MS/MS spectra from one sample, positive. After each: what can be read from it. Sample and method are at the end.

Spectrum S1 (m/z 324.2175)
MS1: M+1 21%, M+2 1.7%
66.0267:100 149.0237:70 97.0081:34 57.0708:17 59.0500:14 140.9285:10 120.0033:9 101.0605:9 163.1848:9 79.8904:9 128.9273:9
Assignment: Ion formula probably C18H30NO4+. This scan alone may not settle the call. Some main peaks are unassigned, so the spectrum may be mixed. Observed at 34.1 min. Energy setting: 27.5.

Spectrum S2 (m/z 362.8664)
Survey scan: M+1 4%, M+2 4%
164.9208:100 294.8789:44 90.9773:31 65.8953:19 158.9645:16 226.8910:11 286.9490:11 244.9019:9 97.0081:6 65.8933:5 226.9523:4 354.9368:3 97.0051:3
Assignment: Likely inorganic or metal-containing ion. Observed at 34.1 min. Energy setting: 27.5.

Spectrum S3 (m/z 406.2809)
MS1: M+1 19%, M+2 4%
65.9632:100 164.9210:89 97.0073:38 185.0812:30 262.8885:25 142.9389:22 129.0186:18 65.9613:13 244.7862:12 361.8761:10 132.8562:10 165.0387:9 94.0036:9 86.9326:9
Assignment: Ion formula probably C20H40NO7+. This spectrum alone may not be enough to confirm it. Some main peaks are unassigned, so the spectrum may be mixed. Observed at 34.1 min. Energy setting: 27.5.

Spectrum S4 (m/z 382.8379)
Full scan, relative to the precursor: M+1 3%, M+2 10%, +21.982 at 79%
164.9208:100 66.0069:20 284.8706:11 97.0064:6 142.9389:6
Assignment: Likely inorganic or metal-containing ion. Observed at 34.1 min. Energy setting: 27.5.

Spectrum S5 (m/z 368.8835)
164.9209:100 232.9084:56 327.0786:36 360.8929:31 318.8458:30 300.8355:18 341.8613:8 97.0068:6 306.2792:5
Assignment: Likely inorganic or metal-containing ion. The spectrum may be mixed. Observed at 34.1 min. Energy setting: 27.5.

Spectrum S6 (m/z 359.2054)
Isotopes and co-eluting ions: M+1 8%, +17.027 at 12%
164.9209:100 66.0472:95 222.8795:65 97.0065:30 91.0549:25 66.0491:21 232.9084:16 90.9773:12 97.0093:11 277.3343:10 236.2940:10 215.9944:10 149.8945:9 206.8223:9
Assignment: Ion formula C21H28NO4+; adduct and structure open. What was isolated is the M+1 isotope of that ion. Observed at 34.1 min. Energy setting: 27.5.

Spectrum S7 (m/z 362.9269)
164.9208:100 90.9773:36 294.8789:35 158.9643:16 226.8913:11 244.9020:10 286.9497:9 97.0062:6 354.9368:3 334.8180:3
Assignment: Likely inorganic or metal-containing ion. The spectrum may be mixed. Observed at 34.1 min. Energy setting: 27.5.

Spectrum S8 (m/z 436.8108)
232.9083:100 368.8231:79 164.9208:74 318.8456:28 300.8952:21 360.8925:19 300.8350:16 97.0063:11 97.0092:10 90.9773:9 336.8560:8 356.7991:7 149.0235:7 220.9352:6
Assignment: Likely inorganic or metal-containing ion. The spectrum may be mixed. Observed at 34.1 min. Energy setting: 27.5.

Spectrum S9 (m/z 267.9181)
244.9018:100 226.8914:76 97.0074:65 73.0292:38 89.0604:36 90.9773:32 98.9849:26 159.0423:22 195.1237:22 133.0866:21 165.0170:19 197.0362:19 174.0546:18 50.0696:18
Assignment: Likely inorganic or metal-containing ion. The spectrum may be mixed. Observed at 34.1 min. Energy setting: 27.5.

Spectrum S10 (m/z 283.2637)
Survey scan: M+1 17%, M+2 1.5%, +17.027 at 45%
283.2638:100[C18H35O2+ precursor] 95.0861:55[C7H11+] 97.0070:39 69.0706:30[C5H9+] 109.1016:28[C8H13+] 89.0604:27 121.1016:23[C9H13+] 83.0862:23[C6H11+] 135.1171:21[C10H15+] 81.0705:21[C6H9+] 123.1171:19[C9H15+] 97.1018:19[C7H13+] 57.0707:14[C4H9+] 164.9210:12
Assignment: Likely formula C18H34O2 ([M+H]+, ion C18H35O2+). Observed at 34.2 min. Energy setting: 27.5.

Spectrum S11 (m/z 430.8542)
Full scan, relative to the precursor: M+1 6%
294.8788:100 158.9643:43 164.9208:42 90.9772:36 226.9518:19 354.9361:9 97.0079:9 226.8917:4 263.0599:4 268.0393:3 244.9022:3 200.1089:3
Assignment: Likely inorganic or metal-containing ion. Observed at 34.2 min. Energy setting: 27.5.

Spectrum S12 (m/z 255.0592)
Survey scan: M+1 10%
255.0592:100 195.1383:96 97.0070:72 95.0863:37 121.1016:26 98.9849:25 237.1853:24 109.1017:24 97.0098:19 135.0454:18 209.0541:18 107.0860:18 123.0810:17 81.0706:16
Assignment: Mass differences fit CH2O2 to 209.0541. Observed at 34.2 min. Energy setting: 27.5.

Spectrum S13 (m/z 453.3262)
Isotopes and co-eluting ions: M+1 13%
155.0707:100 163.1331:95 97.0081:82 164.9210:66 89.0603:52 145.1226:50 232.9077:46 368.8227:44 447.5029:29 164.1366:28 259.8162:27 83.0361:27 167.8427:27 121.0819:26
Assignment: Ion formula C22H46NO8+; adduct and structure open. What was isolated is the M+1 isotope of that ion. Observed at 34.2 min. Energy setting: 27.5.

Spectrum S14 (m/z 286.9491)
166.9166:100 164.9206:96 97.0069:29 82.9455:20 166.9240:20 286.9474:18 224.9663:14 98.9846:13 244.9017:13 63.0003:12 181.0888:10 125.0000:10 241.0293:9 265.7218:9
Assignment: Likely inorganic or metal-containing ion. The spectrum may be mixed. Observed at 34.2 min. Energy setting: 27.5.

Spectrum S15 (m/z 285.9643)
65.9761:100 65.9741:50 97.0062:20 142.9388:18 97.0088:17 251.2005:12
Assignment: Likely inorganic or metal-containing ion. The spectrum may be mixed. Observed at 34.2 min. Energy setting: 27.5.

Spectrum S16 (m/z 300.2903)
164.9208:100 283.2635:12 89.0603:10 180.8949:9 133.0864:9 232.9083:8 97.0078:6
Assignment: Ion formula probably C18H38NO2+. Some main peaks are unassigned, so the spectrum may be mixed. The spectrum may be mixed. Observed at 34.2 min. Energy setting: 27.5.

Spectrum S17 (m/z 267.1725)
98.9848:100[H4O4P+] 159.0419:25 97.0069:13 249.1850:9 189.1647:8 155.0473:8[C4H12O4P+] 57.0707:7[C4H9+] 203.1793:5 213.1644:5 95.0860:5[C7H11+] 83.0862:5[C6H11+] 231.1747:4 244.9023:4 116.9948:3
Assignment: Likely Tributyl phosphate, CCCCOP(=O)(OCCCC)OCCCC or a close isomer (C12H27O4P, [M+H]+). Likely class: Organic phosphoric acids and derivatives. The spectrum may be mixed. Observed at 34.2 min. Energy setting: 27.5.
Possible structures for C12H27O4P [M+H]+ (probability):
- Tributyl phosphate, CCCCOP(=O)(OCCCC)OCCCC 0.39
- Triisobutyl phosphate, CC(C)COP(=O)(OCC(C)C)OCC(C)C 0.04
- something else 0.57

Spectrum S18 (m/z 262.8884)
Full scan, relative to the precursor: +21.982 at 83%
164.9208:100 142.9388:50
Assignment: Likely inorganic or metal-containing ion. Observed at 34.2 min. Energy setting: 27.5.

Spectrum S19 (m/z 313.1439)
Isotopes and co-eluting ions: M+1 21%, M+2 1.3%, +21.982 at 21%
91.0549:100[C7H7+] 149.0237:32[C8H5O3+] 164.9207:6 209.0806:6[C11H13O4+] 97.0083:5 59.0500:4 191.0706:4
Assignment: Likely Benzyl butyl phthalate, CCCCOC(=O)c1ccccc1C(=O)OCc1ccccc1 or a close isomer (C19H20O4, [M+H]+). Observed at 34.2 min. Energy setting: 27.5.
Possible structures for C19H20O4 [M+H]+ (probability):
- Benzyl butyl phthalate, CCCCOC(=O)c1ccccc1C(=O)OCc1ccccc1 0.82
- something else 0.18

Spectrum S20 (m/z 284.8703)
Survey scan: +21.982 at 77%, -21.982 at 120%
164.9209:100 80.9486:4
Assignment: Likely inorganic or metal-containing ion. Observed at 34.2 min. Energy setting: 27.5.

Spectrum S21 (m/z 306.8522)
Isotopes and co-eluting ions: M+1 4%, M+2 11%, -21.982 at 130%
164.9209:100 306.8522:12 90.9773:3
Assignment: Likely inorganic or metal-containing ion. Observed at 34.2 min. Energy setting: 27.5.

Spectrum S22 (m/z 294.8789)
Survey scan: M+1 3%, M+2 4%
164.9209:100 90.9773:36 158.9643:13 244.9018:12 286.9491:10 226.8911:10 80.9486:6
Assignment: Likely inorganic or metal-containing ion. Observed at 34.2 min. Energy setting: 27.5.

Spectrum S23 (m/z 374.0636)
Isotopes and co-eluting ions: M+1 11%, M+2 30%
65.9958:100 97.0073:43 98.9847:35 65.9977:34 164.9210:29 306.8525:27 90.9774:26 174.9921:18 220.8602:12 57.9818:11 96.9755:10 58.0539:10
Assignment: Likely inorganic or metal-containing ion. This scan alone may not settle the call. Observed at 34.2 min. Energy setting: 27.5.

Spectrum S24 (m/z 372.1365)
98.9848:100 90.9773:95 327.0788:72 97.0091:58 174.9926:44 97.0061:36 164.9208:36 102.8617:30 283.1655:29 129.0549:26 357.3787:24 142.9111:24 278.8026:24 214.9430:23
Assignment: Mass differences fit C2H7N to 327.0788. Small ions: 129.0549 C6H9O3+. The spectrum may be mixed. Observed at 34.2 min. Energy setting: 27.5.

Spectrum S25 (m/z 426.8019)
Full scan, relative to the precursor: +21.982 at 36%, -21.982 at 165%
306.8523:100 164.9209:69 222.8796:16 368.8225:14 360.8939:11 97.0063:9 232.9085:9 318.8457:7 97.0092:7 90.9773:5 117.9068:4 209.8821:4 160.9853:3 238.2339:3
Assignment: Likely inorganic or metal-containing ion. Observed at 34.2 min. Energy setting: 27.5.

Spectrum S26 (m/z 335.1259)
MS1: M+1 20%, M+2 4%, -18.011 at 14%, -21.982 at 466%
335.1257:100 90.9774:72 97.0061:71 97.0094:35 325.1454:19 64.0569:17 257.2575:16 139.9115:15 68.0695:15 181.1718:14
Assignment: Ion formula C19H20NaO4+; adduct and structure open. This ion alone may not settle the call. Some main peaks are unassigned, so the spectrum may be mixed. Observed at 34.2 min. Energy setting: 27.5.

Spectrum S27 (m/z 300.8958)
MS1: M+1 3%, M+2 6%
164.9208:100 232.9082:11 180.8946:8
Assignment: Likely inorganic or metal-containing ion. Observed at 34.2 min. Energy setting: 27.5.

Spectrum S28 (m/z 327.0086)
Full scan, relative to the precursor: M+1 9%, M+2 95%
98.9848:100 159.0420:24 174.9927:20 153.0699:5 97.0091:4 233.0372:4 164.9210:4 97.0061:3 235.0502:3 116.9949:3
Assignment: Ion formula probably C9H19Cl3O4P+. Observed at 34.2 min. Energy setting: 27.5.

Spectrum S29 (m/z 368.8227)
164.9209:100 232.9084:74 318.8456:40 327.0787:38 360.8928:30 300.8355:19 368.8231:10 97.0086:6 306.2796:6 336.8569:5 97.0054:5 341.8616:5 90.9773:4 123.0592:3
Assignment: Likely inorganic or metal-containing ion. The spectrum may be mixed. Observed at 34.3 min. Energy setting: 27.5.

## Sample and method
Source: Homo sapiens
MS platform: Thermo Q Exactive Orbitrap
Preparation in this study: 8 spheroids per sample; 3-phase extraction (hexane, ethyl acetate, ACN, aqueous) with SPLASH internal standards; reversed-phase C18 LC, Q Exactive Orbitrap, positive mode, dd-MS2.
Sample: time: day 12; extract: ACN phase; treatment: adipogenic differentiation cocktail; method: ACN phase; reversed phase C18; positive mode; strain: TERT-hWA; material: Adipocyte spheroids
Dataset: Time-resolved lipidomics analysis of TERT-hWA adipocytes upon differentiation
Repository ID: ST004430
